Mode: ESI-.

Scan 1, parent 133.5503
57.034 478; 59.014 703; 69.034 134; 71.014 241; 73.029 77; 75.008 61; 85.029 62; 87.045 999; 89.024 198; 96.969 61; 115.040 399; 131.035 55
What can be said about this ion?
No confident match or formula. RT 1.1 min. Collision energy 35.

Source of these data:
Mass spectrometer: Thermo Orbitrap Exploris 480
Run details: run type: pooled QC; sample source: Solvent Mixture; material: Urine; chromatography: Reversed phase; ACQUITY UPLC HSS C18 (100 x 2.1mm,1.8um)
Data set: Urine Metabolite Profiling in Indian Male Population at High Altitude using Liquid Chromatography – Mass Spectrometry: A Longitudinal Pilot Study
